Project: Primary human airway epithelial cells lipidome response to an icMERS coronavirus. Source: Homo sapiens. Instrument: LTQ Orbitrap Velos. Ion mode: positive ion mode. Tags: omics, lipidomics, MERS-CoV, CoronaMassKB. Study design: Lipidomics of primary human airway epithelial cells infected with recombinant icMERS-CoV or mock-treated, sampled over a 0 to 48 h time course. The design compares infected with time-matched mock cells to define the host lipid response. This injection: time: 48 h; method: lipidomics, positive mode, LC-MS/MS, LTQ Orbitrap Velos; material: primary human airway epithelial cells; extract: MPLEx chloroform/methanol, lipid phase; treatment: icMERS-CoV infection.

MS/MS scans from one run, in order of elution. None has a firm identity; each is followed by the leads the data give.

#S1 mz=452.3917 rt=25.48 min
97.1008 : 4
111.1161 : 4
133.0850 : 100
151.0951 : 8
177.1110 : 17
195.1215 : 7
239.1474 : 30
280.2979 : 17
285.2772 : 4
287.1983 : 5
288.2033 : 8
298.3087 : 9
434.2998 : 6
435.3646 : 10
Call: [M+NH4]+ of C24H50O6; a weak lead is CCCCCCCCCCCCCCOCCOCCOCCOCCOCCO or something close to it. Class: Organooxygen compounds.
Assigned peaks: 111.1161 C8H15+ | 151.0951 C6H15O4+ | 195.1215 C8H19O5+ | 239.1474 C10H23O6+ | 435.3646 C24H51O6+ loss of NH3
Structure candidates for C24H50O6 [M+NH4]+, most likely first: CCCCCCCCCCCCCCOCCOCCOCCOCCOCCO 69% | not listed 31%

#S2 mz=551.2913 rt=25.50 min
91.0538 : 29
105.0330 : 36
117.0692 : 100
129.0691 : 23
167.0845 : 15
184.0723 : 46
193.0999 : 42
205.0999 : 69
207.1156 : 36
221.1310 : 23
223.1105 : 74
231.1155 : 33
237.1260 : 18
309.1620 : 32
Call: Low-mass fragments fit 129.0691 C10H9+, 117.0692 C9H9+, 91.0538 C7H7+. Possible markers: 91.0538 (benzyl or tropylium). Ranked ion formulas (unconfirmed): C40H39O2+ 0.47. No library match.

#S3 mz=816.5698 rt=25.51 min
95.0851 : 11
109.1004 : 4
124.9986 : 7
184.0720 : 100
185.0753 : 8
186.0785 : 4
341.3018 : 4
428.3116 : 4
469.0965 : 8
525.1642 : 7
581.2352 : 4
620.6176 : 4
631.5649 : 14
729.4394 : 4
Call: Likely the lipid PS 38:2 (C44H82NO10P, [M+H]+).
Assigned peaks: 95.0851 C7H11+ | 109.1004 C8H13+ | 124.9986 C2H6O4P+ | 184.0720 C5H15NO4P+ | 631.5649 C41H75O4+ loss of C3H8NO6P

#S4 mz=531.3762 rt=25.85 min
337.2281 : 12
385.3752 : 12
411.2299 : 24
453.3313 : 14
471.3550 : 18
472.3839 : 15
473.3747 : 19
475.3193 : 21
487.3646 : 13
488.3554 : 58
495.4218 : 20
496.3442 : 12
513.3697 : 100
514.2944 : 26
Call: Ion formula probably C31H51N2O5+.

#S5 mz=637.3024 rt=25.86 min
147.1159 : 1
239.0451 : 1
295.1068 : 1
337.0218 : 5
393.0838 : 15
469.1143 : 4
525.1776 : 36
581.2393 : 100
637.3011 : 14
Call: Precursor loses C4H8 to 581.2393. Ranked ion formulas (unconfirmed): C29H49O15+ 0.76. If right, neutral C29H48O15, [M+H]+. If C29H49O15+: assigned ions: 581.2393 C25H41O15+, 525.1776 C21H33O15+, 393.0838 C11H21O15+, 337.0218 C7H13O15+. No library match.

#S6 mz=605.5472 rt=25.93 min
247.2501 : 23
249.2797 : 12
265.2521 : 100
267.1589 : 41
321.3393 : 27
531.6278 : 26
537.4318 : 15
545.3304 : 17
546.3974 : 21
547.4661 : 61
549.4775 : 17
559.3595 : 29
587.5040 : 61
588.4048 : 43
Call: Ion formula probably C39H73O4+.

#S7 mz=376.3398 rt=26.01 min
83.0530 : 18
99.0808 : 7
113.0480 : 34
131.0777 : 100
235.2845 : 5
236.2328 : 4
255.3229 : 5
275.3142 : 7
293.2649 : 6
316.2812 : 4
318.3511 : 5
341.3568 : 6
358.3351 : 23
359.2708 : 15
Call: Ion formula probably C21H46NO4+.

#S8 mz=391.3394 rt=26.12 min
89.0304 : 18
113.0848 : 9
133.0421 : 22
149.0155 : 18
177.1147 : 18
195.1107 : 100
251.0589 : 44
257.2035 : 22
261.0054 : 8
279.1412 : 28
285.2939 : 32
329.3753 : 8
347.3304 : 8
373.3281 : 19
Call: Composition C22H47O5+; not identified further. A better scan would help confirm this. Some main peaks are unassigned, so the spectrum may be mixed.
